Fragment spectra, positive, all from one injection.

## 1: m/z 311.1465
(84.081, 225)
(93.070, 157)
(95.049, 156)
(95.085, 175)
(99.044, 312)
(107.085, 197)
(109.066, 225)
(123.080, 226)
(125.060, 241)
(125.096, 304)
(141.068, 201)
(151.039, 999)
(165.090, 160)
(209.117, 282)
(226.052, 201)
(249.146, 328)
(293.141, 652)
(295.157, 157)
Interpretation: Precursor loses C6H10O4 to 165.090. Fragments with one fitting formula: 107.085 C8H11+, 95.085 C7H11+, 93.070 C7H9+, 84.081 C5H10N+. No formula scored well. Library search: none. Observed at 2.2 min.

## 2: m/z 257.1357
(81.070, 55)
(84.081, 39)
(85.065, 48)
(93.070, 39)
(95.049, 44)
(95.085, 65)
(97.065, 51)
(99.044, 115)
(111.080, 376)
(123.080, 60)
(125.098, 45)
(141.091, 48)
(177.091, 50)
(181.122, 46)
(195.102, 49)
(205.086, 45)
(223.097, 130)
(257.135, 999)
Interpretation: Fragments with one fitting formula: 95.085 C7H11+, 93.070 C7H9+, 84.081 C5H10N+, 81.070 C6H9+. No formula scored well. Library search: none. Observed at 2.2 min.

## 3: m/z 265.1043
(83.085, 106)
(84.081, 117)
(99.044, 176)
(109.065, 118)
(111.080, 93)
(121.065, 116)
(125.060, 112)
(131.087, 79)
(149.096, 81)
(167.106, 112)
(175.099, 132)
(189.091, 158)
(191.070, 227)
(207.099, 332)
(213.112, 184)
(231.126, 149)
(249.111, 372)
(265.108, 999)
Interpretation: Fragments with one fitting formula: 84.081 C5H10N+, 83.085 C6H11+. No formula scored well. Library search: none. Observed at 2.2 min.

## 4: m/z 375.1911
(70.065, 98) = C4H8N+
(84.081, 752) = C5H10N+
(86.096, 195) = C5H12N+
(116.071, 156) = C5H10NO2+
(130.086, 256) = C6H12NO2+
(137.060, 102) = C8H9O2+
(168.080, 151) = C12H10N+
(186.091, 161) = C12H12NO+ (loss of C8H15NO4)
(210.092, 161) = C14H12NO+ (loss of C6H15NO4)
(224.143, 192) = C16H18N+ (loss of C4H9NO5)
(252.137, 281) = C17H18NO+ (loss of C3H9NO4)
(285.158, 138) = C17H21N2O2+ (loss of C3H6O3)
(297.158, 246) = C18H21N2O2+ (loss of C2H6O3)
(312.158, 240) = C19H22NO3+ (loss of CH5NO2)
(315.169, 999) = C18H23N2O3+ (loss of C2H4O2)
(316.173, 253)
(339.170, 200) = C20H23N2O3+ (loss of 2 H2O)
(375.190, 435) = precursor
Interpretation: Likely formula C20H26N2O5 ([M+H]+, ion C20H27N2O5+). Observed at 2.1 min.

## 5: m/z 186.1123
(55.935, 137)
(81.070, 86) = C6H9+ (loss of C3H7NO3)
(83.085, 142) = C6H11+ (loss of C3H5NO3)
(88.022, 92)
(90.948, 80)
(105.935, 88)
(121.101, 106)
(123.945, 135)
(125.060, 64) = C7H9O2+ (loss of C2H7NO)
(126.091, 999) = C7H12NO+ (loss of C2H4O2)
(127.095, 99)
(128.951, 109)
(135.945, 60)
(146.961, 69)
(153.055, 85)
(163.940, 189)
(181.951, 115)
(186.112, 368) = precursor
Interpretation: Likely formula C9H15NO3 ([M+H]+, ion C9H16NO3+). This scan alone may not settle the call. Observed at 2.1 min.

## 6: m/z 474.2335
(70.066, 80) = C4H8N+
(81.070, 164) = C6H9+
(84.081, 265) = C5H10N+
(86.096, 84) = C5H12N+
(99.044, 162) = C5H7O2+
(102.091, 140) = C5H12NO+
(115.039, 96) = C5H7O3+
(116.071, 91) = C5H10NO2+
(123.117, 557) = C9H15+
(124.121, 63)
(159.065, 258) = C7H11O4+
(203.055, 251) = C8H11O6+
(216.123, 999) = C10H18NO4+
(217.126, 115)
(260.087, 50)
(260.112, 988) = C11H18NO6+
(261.116, 155)
(474.234, 484) = precursor
Interpretation: Best ion formula, uncertain: C22H36NO10+. Observed at 2.2 min.

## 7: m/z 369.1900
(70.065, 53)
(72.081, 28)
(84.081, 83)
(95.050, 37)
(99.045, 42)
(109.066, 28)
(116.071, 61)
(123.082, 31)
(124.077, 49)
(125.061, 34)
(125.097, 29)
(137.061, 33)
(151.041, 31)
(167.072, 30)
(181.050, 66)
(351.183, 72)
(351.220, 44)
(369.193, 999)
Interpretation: Fragments with one fitting formula: 125.061 C7H9O2+, 116.071 C5H10NO2+, 99.045 C5H7O2+, 95.050 C6H7O+, 84.081 C5H10N+, 72.081 C4H10N+, 70.065 C4H8N+. No formula scored well. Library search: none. Observed at 2.2 min.

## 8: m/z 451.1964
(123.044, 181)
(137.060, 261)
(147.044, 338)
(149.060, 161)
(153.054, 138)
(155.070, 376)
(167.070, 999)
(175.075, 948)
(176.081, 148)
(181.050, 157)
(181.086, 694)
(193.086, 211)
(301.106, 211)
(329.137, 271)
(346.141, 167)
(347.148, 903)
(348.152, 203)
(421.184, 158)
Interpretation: Precursor loses CH2O to 421.184. No formula scored well. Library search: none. Observed at 2.1 min.

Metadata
Species: Homo sapiens
Instrument: Q Exactive
Preparation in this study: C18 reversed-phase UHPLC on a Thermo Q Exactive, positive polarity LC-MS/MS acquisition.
Material: feces
Method: C18 RP-UHPLC, positive mode, Q Exactive
Project: ONR HumanStudy
MassIVE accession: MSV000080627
